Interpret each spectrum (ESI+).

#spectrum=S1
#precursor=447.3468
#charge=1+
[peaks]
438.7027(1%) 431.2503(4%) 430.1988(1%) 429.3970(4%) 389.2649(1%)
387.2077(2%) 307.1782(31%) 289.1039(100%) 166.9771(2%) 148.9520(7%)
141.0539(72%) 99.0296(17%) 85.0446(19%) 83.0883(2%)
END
Ion formula probably C28H47O4+. A better scan would help confirm this. Some main peaks are unassigned, so the spectrum may be mixed. RT = 88.7 min

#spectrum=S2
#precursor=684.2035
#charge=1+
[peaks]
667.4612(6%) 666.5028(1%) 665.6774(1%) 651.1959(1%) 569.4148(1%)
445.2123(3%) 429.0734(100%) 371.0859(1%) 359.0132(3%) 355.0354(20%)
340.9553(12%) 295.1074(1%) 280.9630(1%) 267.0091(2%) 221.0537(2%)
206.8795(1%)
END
Likely siloxane background ion. A better scan would help confirm this. RT = 88.7 min

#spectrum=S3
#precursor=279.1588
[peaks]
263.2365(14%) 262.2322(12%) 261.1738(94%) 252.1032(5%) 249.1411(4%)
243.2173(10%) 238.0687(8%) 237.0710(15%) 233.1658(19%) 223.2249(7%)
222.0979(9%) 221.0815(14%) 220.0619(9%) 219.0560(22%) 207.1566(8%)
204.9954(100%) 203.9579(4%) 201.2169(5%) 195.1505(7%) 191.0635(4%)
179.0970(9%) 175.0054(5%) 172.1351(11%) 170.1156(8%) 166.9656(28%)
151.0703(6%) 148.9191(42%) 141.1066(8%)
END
Composition C16H23O4+; not identified further. A better scan would help confirm this. Some main peaks are unassigned, so the spectrum may be mixed. RT = 88.9 min

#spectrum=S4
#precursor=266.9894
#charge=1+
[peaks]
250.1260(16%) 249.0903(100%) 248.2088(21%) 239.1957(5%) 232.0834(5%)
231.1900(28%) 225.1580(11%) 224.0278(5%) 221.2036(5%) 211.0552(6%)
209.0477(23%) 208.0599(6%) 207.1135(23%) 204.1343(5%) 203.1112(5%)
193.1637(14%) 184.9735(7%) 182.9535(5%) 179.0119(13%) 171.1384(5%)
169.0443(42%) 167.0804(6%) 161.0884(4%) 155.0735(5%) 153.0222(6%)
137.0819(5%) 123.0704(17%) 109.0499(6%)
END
Likely inorganic or metal-containing ion. A better scan would help confirm this. RT = 88.9 min

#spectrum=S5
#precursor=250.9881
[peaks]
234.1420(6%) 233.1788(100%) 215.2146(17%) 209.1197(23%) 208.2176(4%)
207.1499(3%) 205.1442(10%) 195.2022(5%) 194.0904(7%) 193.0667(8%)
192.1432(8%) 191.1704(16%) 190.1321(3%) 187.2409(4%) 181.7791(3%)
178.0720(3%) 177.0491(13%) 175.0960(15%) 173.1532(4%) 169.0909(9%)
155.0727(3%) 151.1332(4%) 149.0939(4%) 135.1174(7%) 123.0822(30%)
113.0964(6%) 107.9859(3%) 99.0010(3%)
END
Likely inorganic or metal-containing ion. A better scan would help confirm this. RT = 89.0 min

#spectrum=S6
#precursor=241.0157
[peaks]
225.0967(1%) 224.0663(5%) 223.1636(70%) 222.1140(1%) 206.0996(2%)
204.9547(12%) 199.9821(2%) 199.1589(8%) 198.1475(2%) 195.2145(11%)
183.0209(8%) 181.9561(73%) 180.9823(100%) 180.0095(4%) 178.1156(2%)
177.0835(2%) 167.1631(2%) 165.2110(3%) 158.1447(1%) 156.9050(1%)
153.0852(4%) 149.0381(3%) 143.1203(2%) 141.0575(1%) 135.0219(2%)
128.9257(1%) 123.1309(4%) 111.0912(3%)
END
Likely inorganic or metal-containing ion. A better scan would help confirm this. RT = 89.1 min

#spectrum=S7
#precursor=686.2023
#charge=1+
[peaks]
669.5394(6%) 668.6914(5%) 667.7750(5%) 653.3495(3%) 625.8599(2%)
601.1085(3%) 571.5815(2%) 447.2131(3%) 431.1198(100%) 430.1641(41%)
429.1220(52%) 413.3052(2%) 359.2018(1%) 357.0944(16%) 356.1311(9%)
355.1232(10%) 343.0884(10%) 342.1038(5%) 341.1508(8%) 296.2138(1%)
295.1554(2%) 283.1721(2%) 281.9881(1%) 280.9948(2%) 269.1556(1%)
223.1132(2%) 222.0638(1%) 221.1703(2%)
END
Likely siloxane background ion. A better scan would help confirm this. RT = 89.3 min

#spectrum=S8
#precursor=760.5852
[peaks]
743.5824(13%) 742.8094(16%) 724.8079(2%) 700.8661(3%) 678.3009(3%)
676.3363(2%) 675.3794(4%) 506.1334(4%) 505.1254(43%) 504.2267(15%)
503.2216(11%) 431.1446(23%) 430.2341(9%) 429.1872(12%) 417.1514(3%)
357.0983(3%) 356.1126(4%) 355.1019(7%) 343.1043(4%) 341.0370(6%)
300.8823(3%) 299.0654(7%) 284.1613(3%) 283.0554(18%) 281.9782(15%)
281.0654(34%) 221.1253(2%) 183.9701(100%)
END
Ion formula probably C42H83NO8P+. Some main peaks are unassigned, so the spectrum may be mixed. RT = 89.3 min

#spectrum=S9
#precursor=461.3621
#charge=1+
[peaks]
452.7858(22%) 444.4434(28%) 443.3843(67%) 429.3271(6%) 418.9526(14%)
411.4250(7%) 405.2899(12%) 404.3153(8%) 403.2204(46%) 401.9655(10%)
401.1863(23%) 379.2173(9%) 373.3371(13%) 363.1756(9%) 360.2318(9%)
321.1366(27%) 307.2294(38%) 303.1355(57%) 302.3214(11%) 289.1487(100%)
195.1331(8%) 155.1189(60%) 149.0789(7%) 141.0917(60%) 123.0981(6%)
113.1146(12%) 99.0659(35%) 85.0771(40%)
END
Ion formula probably C29H49O4+. A better scan would help confirm this. Some main peaks are unassigned, so the spectrum may be mixed. RT = 89.3 min

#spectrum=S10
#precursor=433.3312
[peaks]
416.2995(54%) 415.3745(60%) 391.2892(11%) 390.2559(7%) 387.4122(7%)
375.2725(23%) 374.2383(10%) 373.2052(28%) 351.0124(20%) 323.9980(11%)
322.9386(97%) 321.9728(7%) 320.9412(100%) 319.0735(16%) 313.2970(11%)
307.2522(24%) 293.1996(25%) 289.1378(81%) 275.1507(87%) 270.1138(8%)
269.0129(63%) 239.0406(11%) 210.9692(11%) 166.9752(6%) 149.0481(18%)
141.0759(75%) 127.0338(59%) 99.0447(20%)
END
Ion formula probably C27H45O4+. A better scan would help confirm this. Some main peaks are unassigned, so the spectrum may be mixed. RT = 89.3 min

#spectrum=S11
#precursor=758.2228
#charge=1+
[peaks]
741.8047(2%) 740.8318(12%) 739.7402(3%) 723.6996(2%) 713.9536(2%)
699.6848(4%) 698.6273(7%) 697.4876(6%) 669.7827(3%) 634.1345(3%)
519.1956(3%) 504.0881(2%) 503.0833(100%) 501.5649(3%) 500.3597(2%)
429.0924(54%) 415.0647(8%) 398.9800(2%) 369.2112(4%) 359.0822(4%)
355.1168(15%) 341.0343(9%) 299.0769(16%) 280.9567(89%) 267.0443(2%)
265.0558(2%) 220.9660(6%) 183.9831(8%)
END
Likely siloxane background ion. A better scan would help confirm this. RT = 89.4 min

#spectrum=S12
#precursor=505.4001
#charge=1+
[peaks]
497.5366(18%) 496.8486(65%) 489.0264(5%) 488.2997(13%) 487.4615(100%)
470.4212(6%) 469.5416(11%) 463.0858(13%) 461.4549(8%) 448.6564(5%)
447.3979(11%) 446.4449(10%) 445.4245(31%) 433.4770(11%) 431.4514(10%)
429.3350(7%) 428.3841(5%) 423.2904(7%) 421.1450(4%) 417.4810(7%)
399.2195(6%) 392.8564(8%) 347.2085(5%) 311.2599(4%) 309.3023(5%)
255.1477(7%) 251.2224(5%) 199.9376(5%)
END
Ion formula probably C30H53N2O4+. A better scan would help confirm this. Some main peaks are unassigned, so the spectrum may be mixed. RT = 89.5 min

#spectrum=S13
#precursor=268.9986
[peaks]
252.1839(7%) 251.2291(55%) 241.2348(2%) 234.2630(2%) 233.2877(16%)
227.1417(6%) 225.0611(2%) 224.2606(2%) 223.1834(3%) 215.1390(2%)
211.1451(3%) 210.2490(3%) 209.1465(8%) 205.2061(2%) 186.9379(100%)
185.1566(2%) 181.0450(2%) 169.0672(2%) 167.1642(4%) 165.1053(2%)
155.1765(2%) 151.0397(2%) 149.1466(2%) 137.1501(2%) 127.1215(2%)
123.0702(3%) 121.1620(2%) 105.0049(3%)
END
Reads as salt cluster ion (C6H9O6Na4+). A better scan would help confirm this. RT = 89.6 min

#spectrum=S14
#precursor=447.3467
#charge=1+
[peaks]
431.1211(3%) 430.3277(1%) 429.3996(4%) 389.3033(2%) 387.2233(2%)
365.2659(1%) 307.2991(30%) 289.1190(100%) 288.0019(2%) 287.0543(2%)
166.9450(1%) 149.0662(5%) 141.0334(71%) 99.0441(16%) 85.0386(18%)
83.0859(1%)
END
Ion formula probably C28H47O4+. Some main peaks are unassigned, so the spectrum may be mixed. RT = 89.7 min

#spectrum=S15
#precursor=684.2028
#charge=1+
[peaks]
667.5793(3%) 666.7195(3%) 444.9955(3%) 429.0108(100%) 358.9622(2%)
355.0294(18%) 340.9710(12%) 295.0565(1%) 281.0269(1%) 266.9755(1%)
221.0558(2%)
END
Likely siloxane background ion. A better scan would help confirm this. RT = 89.7 min

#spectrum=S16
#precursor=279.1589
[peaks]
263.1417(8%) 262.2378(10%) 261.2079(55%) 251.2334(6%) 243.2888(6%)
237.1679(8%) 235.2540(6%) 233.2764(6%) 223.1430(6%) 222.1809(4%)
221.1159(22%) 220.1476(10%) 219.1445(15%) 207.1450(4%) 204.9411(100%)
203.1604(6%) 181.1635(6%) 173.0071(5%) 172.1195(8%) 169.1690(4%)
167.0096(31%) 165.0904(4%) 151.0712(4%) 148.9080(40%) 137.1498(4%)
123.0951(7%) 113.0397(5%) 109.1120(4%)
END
Composition C16H23O4+; not identified further. A better scan would help confirm this. Some main peaks are unassigned, so the spectrum may be mixed. RT = 89.9 min

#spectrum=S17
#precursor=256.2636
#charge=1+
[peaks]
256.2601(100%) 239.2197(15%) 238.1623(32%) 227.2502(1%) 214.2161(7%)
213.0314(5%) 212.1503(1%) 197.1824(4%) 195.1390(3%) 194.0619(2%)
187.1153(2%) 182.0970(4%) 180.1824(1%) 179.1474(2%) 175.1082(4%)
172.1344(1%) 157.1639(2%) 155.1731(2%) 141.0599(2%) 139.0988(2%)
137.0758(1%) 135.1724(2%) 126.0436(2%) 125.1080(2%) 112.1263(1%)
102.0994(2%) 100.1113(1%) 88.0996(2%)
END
Losses from the precursor: C3H6 to 214.2161. RT = 89.9 min

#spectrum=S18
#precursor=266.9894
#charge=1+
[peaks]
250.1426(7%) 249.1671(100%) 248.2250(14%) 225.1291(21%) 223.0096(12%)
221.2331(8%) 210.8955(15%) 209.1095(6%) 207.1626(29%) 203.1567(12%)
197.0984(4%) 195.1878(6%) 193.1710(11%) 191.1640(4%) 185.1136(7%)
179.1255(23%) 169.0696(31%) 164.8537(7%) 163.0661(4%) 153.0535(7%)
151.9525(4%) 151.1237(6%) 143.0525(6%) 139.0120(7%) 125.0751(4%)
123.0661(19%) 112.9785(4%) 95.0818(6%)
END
Likely inorganic or metal-containing ion. A better scan would help confirm this. RT = 90.0 min

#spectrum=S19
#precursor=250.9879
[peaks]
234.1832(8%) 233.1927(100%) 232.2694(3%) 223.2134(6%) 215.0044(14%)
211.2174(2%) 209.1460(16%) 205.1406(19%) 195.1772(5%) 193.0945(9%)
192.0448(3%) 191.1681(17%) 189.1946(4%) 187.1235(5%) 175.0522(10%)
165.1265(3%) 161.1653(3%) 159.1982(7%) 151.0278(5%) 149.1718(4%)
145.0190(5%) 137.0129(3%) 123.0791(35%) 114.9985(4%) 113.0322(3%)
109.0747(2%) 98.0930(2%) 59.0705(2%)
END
Likely inorganic or metal-containing ion. A better scan would help confirm this. RT = 90.0 min

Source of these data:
Species: Homo sapiens
Instrument: LTQ Orbitrap Velos
Study design: Human Calu-3 2B4 lung cells were mock-treated or infected with MERS-CoV variants (icMERS, RFP-reporter, and deletion mutants delta16, delta35, delta4b) and sampled over a time course. Lipid extracts were analysed to study the host lipidome response to infection.
Treatment: MERS-CoV delta16 mutant infection
Material: Calu-3 2B4 cells
Method: lipidomics, positive mode
Time: 18 hours
Data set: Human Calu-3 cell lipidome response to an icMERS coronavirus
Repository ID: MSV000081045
